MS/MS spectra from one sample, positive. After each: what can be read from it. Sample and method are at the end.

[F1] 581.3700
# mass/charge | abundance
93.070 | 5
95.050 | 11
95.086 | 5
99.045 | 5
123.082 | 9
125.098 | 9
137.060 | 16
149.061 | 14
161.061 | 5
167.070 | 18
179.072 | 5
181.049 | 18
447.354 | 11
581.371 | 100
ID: Low-mass fragments fit 95.086 C7H11+, 95.050 C6H7O+, 93.070 C7H9+. Retention 198 s.

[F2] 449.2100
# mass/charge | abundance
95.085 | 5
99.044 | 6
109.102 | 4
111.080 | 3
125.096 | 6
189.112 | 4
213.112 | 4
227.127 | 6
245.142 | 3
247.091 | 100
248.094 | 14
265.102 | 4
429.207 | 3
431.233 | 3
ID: Formula candidates: C23H33N2O5S+ 0.11. Low-mass fragments fit 95.085 C7H11+. Retention 207 s.

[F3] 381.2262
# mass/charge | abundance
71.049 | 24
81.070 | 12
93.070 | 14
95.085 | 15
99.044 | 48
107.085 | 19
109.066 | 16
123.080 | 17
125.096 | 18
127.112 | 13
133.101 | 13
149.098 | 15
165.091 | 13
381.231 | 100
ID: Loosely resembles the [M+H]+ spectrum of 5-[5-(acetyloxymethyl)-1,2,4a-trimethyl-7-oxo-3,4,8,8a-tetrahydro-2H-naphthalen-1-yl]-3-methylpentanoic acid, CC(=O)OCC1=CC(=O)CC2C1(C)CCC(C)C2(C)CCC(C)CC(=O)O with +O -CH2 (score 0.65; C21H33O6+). Formula candidates: C21H33O6+ 0.42. Low-mass fragments fit 133.101 C10H13+, 109.066 C7H9O+, 107.085 C8H11+, 95.085 C7H11+, 93.070 C7H9+, 81.070 C6H9+. Retention 212 s.

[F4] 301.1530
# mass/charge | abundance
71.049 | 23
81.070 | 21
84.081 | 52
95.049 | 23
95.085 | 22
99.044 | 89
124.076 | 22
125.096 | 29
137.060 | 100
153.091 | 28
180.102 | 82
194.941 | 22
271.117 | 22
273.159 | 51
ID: Formula candidates: C17H21N2O3+ 0.17. Mass differences fit CO to 273.159. Low-mass fragments fit 95.085 C7H11+, 84.081 C5H10N+, 81.070 C6H9+. Retention 210 s.

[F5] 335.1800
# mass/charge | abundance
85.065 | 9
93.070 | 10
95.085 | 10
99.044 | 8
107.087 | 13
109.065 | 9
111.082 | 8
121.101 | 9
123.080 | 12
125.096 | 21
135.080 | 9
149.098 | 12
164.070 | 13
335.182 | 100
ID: Ion C17H28NaO5+, likely [M+Na]+ of C17H28O5; structure open. This scan alone may not settle the call. Estimated probability 0.73. Retention 201 s.
Fragment ions: 335.182 = C17H28NaO5+ precursor; 135.080 = C9H11O+; 109.065 = C7H9O+; 107.087 = C8H11+; 99.044 = C5H7O2+; 95.085 = C7H11+; 93.070 = C7H9+; 85.065 = C5H9O+

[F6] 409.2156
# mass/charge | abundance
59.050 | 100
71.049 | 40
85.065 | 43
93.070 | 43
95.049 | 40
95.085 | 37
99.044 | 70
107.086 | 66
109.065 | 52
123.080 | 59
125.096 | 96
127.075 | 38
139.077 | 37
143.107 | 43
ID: Formula candidates: C29H29O2+ 0.27. Low-mass fragments fit 107.086 C8H11+, 95.085 C7H11+, 93.070 C7H9+, 59.050 C3H7O+. Retention 202 s.

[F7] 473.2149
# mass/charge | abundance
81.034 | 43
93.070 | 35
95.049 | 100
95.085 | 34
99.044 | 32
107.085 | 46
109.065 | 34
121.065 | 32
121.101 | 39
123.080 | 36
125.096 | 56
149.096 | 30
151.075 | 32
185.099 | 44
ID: Ion C26H33O8+, likely [M+H]+ of C26H32O8; structure open. Estimated probability 0.82. Retention 210 s.
Fragment ions: 151.075 = C9H11O2+; 121.065 = C8H9O+; 109.065 = C7H9O+; 107.085 = C8H11+; 99.044 = C5H7O2+; 95.085 = C7H11+; 95.049 = C6H7O+; 93.070 = C7H9+; 81.034 = C5H5O+

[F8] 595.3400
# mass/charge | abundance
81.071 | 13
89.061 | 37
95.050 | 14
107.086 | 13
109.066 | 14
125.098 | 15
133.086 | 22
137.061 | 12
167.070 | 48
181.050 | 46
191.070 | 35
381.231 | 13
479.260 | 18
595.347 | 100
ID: Low-mass fragments fit 109.066 C7H9O+, 107.086 C8H11+, 95.050 C6H7O+, 89.061 C4H9O2+, 81.071 C6H9+. Retention 212 s.

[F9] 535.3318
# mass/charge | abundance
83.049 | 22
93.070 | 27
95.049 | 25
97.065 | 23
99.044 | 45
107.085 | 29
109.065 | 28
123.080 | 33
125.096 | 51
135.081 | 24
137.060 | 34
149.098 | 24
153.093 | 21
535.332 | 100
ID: Low-mass fragments fit 107.085 C8H11+, 93.070 C7H9+. Retention 214 s.

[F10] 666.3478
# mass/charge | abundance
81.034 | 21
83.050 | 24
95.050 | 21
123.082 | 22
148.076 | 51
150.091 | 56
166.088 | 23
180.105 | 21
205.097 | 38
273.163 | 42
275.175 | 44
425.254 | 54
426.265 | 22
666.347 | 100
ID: Low-mass fragments fit 95.050 C6H7O+, 83.050 C5H7O+, 81.034 C5H5O+. Retention 200 s.

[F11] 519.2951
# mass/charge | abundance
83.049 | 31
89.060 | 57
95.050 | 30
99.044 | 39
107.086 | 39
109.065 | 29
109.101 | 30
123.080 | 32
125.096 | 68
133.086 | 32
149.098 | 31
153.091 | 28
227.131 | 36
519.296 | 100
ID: Low-mass fragments fit 109.101 C8H13+, 107.086 C8H11+, 95.050 C6H7O+, 89.060 C4H9O2+. Retention 215 s.

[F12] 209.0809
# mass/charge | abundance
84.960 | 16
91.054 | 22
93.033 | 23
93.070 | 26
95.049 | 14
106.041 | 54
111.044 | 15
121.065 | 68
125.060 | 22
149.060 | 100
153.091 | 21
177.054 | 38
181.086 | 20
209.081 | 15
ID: The ion is C11H13O4+. This scan alone may not settle the call. Estimated probability 0.98. Retention 210 s.
Fragment ions: 209.081 = C11H13O4+ precursor; 181.086 = C10H13O3+ (loss of CO); 177.054 = C10H9O3+ (loss of CH4O); 153.091 = C9H13O2+ (loss of C2O2); 149.060 = C9H9O2+ (loss of C2H4O2); 125.060 = C7H9O2+ (loss of C4H4O2); 121.065 = C8H9O+ (loss of C3H4O3); 111.044 = C6H7O2+ (loss of C5H6O2); 95.049 = C6H7O+; 93.070 = C7H9+; 93.033 = C6H5O+; 91.054 = C7H7+

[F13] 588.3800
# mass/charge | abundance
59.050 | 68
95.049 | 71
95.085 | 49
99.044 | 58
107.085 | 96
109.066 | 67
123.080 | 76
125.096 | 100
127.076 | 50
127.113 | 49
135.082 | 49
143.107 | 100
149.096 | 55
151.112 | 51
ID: Low-mass fragments fit 109.066 C7H9O+, 107.085 C8H11+, 95.085 C7H11+, 59.050 C3H7O+. Retention 215 s.

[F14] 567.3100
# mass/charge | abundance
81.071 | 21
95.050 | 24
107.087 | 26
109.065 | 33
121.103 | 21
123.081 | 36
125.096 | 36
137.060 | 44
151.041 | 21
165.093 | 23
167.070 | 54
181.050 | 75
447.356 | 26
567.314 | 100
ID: Low-mass fragments fit 107.087 C8H11+, 95.050 C6H7O+, 81.071 C6H9+. Retention 201 s.

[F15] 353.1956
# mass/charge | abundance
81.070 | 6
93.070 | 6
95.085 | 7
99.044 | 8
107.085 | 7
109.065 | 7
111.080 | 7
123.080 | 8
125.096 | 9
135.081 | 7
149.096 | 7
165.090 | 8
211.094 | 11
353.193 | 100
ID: Best ion formula, uncertain: C19H29O6+. Estimated probability 0.80. Retention 208 s.
Fragment ions: 353.193 = C19H29O6+ precursor; 165.090 = C10H13O2+; 135.081 = C9H11O+; 111.080 = C7H11O+; 109.065 = C7H9O+; 107.085 = C8H11+; 99.044 = C5H7O2+; 95.085 = C7H11+; 93.070 = C7H9+; 81.070 = C6H9+

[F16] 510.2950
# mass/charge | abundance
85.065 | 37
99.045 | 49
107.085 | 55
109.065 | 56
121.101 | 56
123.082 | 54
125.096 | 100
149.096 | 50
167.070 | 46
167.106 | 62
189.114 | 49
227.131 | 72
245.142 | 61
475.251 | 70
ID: Best ion formula, uncertain: C23H44NO11+. This scan alone may not settle the call. Estimated probability 0.72. Retention 212 s.
Fragment ions: 475.251 = C23H39O10+ (loss of H2O + NH3); 167.106 = C10H15O2+; 167.070 = C9H11O3+; 109.065 = C7H9O+; 107.085 = C8H11+; 99.045 = C5H7O2+; 85.065 = C5H9O+

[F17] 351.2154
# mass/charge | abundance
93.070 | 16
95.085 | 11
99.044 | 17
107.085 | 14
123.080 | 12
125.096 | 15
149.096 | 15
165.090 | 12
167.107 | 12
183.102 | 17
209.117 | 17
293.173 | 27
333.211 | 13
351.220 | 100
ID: Formula candidates: C20H31O5+ 0.47. Low-mass fragments fit 107.085 C8H11+, 95.085 C7H11+, 93.070 C7H9+. Retention 209 s.

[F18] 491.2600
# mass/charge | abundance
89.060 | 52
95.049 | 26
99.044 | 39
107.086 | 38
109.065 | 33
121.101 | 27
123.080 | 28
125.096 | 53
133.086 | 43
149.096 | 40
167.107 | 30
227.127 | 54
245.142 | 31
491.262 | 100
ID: Ion C25H40NaO8+, likely [M+Na]+ of C25H40O8; structure open. This scan alone may not settle the call. Estimated probability 0.72. Retention 213 s.
Fragment ions: 491.262 = C25H40NaO8+ precursor; 227.127 = C12H19O4+; 167.107 = C10H15O2+; 133.086 = C6H13O3+; 109.065 = C7H9O+; 107.086 = C8H11+; 99.044 = C5H7O2+; 95.049 = C6H7O+; 89.060 = C4H9O2+

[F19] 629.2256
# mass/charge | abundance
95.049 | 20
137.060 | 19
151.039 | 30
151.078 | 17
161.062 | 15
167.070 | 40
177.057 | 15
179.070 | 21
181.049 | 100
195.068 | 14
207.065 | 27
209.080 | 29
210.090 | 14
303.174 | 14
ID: Ion C32H37O13+, likely [M+H]+ of C32H36O13; structure open. Class: Furanoid lignans. Estimated probability 0.80. Retention 201 s.
Fragment ions: 303.174 = C22H23O+; 209.080 = C11H13O4+; 207.065 = C11H11O4+; 181.049 = C9H9O4+; 179.070 = C10H11O3+; 167.070 = C9H11O3+; 151.039 = C8H7O3+; 137.060 = C8H9O2+; 95.049 = C6H7O+

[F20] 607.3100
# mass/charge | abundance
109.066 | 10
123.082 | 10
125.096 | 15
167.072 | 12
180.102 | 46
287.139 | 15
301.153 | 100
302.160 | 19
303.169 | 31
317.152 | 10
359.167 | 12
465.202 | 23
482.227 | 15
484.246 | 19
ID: Ion C33H43N4O7+, likely [M+H]+ of C33H42N4O7; structure open. Class: Tetrapyrroles and derivatives. This scan alone may not settle the call. Estimated probability 0.78. Retention 197 s.
Fragment ions: 482.227 = C26H32N3O6+; 359.167 = C24H23O3+; 317.152 = C22H21O2+; 303.169 = C17H23N2O3+; 302.160 = C14H24NO6+; 301.153 = C17H21N2O3+; 287.139 = C16H19N2O3+; 180.102 = C10H14NO2+; 109.066 = C7H9O+

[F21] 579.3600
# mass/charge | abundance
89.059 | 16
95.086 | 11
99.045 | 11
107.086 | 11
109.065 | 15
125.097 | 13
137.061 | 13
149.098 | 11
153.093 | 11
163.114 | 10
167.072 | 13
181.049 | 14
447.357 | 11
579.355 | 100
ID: Low-mass fragments fit 107.086 C8H11+, 99.045 C5H7O2+, 95.086 C7H11+, 89.059 C4H9O2+. Retention 211 s.

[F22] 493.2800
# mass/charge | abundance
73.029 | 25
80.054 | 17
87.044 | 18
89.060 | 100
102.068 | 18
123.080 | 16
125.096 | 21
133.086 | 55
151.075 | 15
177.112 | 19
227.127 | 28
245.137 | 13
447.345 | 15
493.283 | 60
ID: Formula candidates: C27H41O8+ 0.25. Low-mass fragments fit 89.060 C4H9O2+, 87.044 C4H7O2+, 73.029 C3H5O2+. Retention 199 s.

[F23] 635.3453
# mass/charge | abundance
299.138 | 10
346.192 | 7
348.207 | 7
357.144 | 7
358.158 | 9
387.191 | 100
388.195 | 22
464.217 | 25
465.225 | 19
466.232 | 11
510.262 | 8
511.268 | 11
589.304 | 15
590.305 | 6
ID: Mass differences fit C2H6O to 589.304. Retention 198 s.

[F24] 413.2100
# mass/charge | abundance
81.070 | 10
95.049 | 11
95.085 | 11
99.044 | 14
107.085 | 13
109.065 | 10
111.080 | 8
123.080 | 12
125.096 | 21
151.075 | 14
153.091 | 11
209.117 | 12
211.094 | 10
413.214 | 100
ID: Ion C19H34NaO8+, likely [M+Na]+ of C19H34O8; structure open. This scan alone may not settle the call. Estimated probability 0.75. Retention 208 s.
Fragment ions: 413.214 = C19H34NaO8+ precursor; 211.094 = C9H16NaO4+; 209.117 = C12H17O3+; 153.091 = C9H13O2+; 151.075 = C9H11O2+; 111.080 = C7H11O+; 109.065 = C7H9O+; 107.085 = C8H11+; 99.044 = C5H7O2+; 95.085 = C7H11+; 95.049 = C6H7O+; 81.070 = C6H9+

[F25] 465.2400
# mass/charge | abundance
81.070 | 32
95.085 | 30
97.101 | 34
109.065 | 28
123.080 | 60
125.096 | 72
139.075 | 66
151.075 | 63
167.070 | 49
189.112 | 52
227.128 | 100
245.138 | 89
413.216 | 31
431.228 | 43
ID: Low-mass fragments fit 97.101 C7H13+, 95.085 C7H11+, 81.070 C6H9+. Retention 202 s.

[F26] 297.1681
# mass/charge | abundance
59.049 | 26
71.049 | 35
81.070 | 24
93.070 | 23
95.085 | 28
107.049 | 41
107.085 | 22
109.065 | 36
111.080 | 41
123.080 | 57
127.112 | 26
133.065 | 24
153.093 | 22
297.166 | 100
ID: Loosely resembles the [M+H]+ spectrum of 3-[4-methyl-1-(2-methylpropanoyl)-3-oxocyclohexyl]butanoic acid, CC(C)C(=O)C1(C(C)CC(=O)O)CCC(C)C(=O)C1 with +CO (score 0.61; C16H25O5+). Formula candidates: C16H25O5+ 0.61. Assuming C16H25O5+: assigned ions: 133.065 C9H9O+, 127.112 C8H15O+, 111.080 C7H11O+, 109.065 C7H9O+, 107.085 C8H11+, 107.049 C7H7O+, 95.085 C7H11+, 93.070 C7H9+, 81.070 C6H9+, 71.049 C4H7O+, 59.049 C3H7O+. Retention 199 s.

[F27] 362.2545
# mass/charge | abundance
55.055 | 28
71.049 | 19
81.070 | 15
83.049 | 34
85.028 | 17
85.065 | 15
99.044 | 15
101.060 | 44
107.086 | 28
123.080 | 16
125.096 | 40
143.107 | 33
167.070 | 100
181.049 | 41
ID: Ion C18H36NO6+, likely [M+NH4]+ of C18H32O6; structure open. Estimated probability 0.88. Retention 199 s.
Fragment ions: 181.049 = C9H9O4+; 167.070 = C9H11O3+; 143.107 = C8H15O2+; 107.086 = C8H11+; 101.060 = C5H9O2+; 99.044 = C5H7O2+; 85.065 = C5H9O+; 85.028 = C4H5O2+; 83.049 = C5H7O+; 81.070 = C6H9+; 71.049 = C4H7O+; 55.055 = C4H7+

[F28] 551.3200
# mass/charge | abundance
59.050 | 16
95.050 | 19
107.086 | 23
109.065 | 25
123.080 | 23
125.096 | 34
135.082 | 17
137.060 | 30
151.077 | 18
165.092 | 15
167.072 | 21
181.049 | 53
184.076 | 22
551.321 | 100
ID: Low-mass fragments fit 107.086 C8H11+, 95.050 C6H7O+, 59.050 C3H7O+. Retention 200 s.

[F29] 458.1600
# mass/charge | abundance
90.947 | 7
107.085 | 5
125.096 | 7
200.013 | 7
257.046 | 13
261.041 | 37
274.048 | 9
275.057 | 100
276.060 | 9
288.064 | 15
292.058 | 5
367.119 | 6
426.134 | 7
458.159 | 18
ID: Formula candidates: C24H25FNO7+ 0.12. Low-mass fragments fit 107.085 C8H11+. Retention 207 s.

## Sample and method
Species: Homo sapiens
Instrument: Q Exactive
Study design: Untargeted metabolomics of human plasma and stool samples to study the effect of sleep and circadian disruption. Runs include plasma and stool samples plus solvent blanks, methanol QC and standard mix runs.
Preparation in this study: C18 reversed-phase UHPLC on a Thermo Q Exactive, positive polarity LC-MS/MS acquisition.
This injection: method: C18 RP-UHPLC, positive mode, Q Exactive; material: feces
Dataset: ONR HumanStudy
